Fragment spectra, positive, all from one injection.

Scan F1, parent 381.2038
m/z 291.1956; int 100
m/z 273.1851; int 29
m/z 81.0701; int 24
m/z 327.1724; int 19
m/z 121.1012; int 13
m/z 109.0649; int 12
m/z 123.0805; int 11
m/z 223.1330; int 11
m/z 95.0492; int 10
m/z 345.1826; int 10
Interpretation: Losses from the precursor: 2 H2O to 345.1826, 3 H2O to 327.1724. Low-mass fragments fit 123.0805 C8H11O+, 121.1012 C9H13+, 109.0649 C7H9O+, 95.0492 C6H7O+, 81.0701 C6H9+. Candidate ion formulas, none certain: C22H30NaO4+ (100% of fragment height). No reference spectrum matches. It comes off at 7.4 min.

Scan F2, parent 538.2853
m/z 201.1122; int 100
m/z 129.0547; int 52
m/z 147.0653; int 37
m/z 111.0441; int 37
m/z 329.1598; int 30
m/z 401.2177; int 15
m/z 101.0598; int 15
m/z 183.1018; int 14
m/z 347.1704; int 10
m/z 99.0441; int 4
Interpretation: Best ion formula, uncertain: C24H44NO12+. It comes off at 7.3 min.
Peak formulas, by exact mass: 401.2177 C20H33O8+; 347.1704 C16H27O8+; 329.1598 C16H25O7+; 201.1122 C10H17O4+; 183.1018 C10H15O3+; 147.0653 C6H11O4+; 111.0441 C6H7O2+; 101.0598 C5H9O2+; 99.0441 C5H7O2+

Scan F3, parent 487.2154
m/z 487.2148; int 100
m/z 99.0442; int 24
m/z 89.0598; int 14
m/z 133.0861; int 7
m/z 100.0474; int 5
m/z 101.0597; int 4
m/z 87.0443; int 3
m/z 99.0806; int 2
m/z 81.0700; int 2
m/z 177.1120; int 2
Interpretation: Likely formula C21H36O11 ([M+Na]+, ion C21H36NaO11+). Another ion of the same compound would help confirm this. It comes off at 7.3 min.
Peak formulas, by exact mass: 487.2148 C21H36NaO11+ (precursor); 177.1120 C8H17O4+; 133.0861 C6H13O3+; 101.0597 C5H9O2+; 99.0806 C6H11O+; 99.0442 C5H7O2+; 89.0598 C4H9O2+; 87.0443 C4H7O2+; 81.0700 C6H9+

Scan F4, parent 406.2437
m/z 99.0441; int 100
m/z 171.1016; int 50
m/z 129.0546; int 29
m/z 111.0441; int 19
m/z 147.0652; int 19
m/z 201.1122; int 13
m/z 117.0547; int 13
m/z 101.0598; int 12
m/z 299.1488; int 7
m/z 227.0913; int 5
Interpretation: Best ion formula, uncertain: C19H36NO8+. It comes off at 7.4 min.
Peak formulas, by exact mass: 201.1122 C10H17O4+; 171.1016 C9H15O3+; 147.0652 C6H11O4+; 117.0547 C5H9O3+; 111.0441 C6H7O2+; 101.0598 C5H9O2+; 99.0441 C5H7O2+

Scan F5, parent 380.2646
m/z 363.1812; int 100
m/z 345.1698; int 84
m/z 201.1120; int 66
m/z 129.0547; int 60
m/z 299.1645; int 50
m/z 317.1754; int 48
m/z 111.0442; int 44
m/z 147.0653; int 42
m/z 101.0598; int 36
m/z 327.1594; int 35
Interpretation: Ion formula C18H38NO7+; adduct and structure open. A better scan would help confirm this. Much of the strong signal is not assigned to this ion. It comes off at 7.4 min.

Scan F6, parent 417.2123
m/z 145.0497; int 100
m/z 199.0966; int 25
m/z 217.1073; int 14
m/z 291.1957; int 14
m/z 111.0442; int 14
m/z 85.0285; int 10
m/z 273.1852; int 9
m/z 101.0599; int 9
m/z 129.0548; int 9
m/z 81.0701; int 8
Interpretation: Best ion formula, uncertain: C20H33O9+. It comes off at 7.3 min.
Peak formulas, by exact mass: 291.1957 C18H27O3+; 273.1852 C18H25O2+; 217.1073 C10H17O5+; 199.0966 C10H15O4+; 145.0497 C6H9O4+; 111.0442 C6H7O2+; 101.0599 C5H9O2+; 85.0285 C4H5O2+; 81.0701 C6H9+

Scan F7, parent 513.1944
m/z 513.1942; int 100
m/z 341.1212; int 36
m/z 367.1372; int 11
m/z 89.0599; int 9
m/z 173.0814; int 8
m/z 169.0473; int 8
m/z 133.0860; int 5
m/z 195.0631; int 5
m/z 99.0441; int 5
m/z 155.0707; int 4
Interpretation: Likely formula C22H34O12 ([M+Na]+, ion C22H34NaO12+). Likely class: Carboxylic acids and derivatives. It comes off at 7.4 min.
Structure candidates for C22H34O12 [M+Na]+, most likely first: O=C(O)CCCCC(=O)OCCOC(=O)CCCCC(=O)OCCOC(=O)CCCCC(=O)O (in silico): 13%; other: 87%
Peak formulas, by exact mass: 513.1942 C22H34NaO12+ (precursor); 367.1372 C16H24NaO8+; 341.1212 C14H22NaO8+; 195.0631 C8H12NaO4+; 173.0814 C8H13O4+; 169.0473 C6H10NaO4+; 155.0707 C8H11O3+; 133.0860 C6H13O3+; 99.0441 C5H7O2+; 89.0599 C4H9O2+

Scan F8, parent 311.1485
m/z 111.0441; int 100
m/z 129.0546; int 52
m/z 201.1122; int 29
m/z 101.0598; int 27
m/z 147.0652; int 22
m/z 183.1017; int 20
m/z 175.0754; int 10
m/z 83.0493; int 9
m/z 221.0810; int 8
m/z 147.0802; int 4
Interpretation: Best ion formula, uncertain: C16H23O6+. A better scan would help confirm this. It comes off at 7.5 min.
Peak formulas, by exact mass: 221.0810 C12H13O4+ loss of C4H10O2; 201.1122 C10H17O4+; 183.1017 C10H15O3+; 175.0754 C11H11O2+; 147.0802 C10H11O+; 147.0652 C6H11O4+; 111.0441 C6H7O2+; 101.0598 C5H9O2+; 83.0493 C5H7O+

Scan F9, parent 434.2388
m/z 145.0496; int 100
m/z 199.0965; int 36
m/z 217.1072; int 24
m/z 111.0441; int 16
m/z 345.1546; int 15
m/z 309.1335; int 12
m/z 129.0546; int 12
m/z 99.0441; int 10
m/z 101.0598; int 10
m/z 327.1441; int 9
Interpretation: Likely formula C20H32O9 ([M+NH4]+, ion C20H36NO9+). It comes off at 7.3 min.
Peak formulas, by exact mass: 345.1546 C16H25O8+ loss of C4H11NO; 217.1072 C10H17O5+; 199.0965 C10H15O4+; 145.0496 C6H9O4+; 111.0441 C6H7O2+; 101.0598 C5H9O2+; 99.0441 C5H7O2+

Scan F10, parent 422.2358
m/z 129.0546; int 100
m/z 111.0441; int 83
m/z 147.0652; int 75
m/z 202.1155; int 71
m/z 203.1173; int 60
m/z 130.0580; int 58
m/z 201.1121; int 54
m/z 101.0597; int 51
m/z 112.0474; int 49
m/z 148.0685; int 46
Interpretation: Low-mass fragments fit 147.0652 C6H11O4+, 111.0441 C6H7O2+, 101.0597 C5H9O2+. Formula: undetermined. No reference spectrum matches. It comes off at 7.5 min.

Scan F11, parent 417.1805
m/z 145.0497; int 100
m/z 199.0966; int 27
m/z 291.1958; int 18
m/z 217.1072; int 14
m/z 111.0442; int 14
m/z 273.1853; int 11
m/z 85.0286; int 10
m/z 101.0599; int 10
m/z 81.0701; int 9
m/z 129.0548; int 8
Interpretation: Low-mass fragments fit 145.0497 C6H9O4+, 111.0442 C6H7O2+, 101.0599 C5H9O2+, 85.0286 C4H5O2+, 81.0701 C6H9+. Formula: undetermined. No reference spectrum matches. It comes off at 7.3 min.

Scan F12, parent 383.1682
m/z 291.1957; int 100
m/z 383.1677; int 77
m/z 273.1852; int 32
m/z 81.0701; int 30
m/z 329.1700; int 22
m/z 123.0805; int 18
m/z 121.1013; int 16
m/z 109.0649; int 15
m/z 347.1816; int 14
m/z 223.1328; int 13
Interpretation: Ion formula C17H28NaO8+; adduct and structure open. Another ion of the same compound would help confirm this. It comes off at 7.3 min.

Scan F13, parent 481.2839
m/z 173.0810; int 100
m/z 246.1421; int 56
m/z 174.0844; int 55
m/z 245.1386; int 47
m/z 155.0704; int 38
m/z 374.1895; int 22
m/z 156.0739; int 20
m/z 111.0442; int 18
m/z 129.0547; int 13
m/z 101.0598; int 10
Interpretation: Likely formula C22H38O10 ([M+NH4]+, ion C22H42NO10+). The selected precursor is its M+1 isotope peak. It comes off at 7.3 min.

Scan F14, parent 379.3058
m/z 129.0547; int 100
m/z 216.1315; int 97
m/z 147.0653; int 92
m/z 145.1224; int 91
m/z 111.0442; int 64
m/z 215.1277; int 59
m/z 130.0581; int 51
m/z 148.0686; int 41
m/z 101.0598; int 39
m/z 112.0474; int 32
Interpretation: Best ion formula, uncertain: C20H43O6+. The call may need more than this one scan. It comes off at 7.3 min.
Peak formulas, by exact mass: 147.0653 C6H11O4+; 145.1224 C8H17O2+; 111.0442 C6H7O2+; 101.0598 C5H9O2+

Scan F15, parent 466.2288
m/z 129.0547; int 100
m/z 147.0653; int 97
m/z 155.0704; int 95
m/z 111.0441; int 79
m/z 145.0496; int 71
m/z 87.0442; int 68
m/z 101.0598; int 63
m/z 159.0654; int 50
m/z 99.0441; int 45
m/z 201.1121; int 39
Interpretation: Tentatively CC(O)CC(=O)OC(C)CC(=O)OC(C)CC(=O)OC(C)CC(=O)OC(C)CC(=O)O or a related isomer (C20H32O11, [M+NH4]+). It comes off at 7.4 min.
Structure candidates for C20H32O11 [M+NH4]+, most likely first: CC(O)CC(=O)OC(C)CC(=O)OC(C)CC(=O)OC(C)CC(=O)OC(C)CC(=O)O: 27%; other: 73%
Peak formulas, by exact mass: 201.1121 C10H17O4+; 159.0654 C7H11O4+; 155.0704 C8H11O3+; 147.0653 C6H11O4+; 145.0496 C6H9O4+; 111.0441 C6H7O2+; 101.0598 C5H9O2+; 99.0441 C5H7O2+; 87.0442 C4H7O2+

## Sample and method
Source given for the study: environmental samples
MS platform: Q Exactive
Study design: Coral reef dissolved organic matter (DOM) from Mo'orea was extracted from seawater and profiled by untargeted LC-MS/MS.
Setting: coral reef, Mo'orea
Material: seawater DOM (PPL extract)
Method: Q Exactive LC-MS/MS, PPL extract
Project: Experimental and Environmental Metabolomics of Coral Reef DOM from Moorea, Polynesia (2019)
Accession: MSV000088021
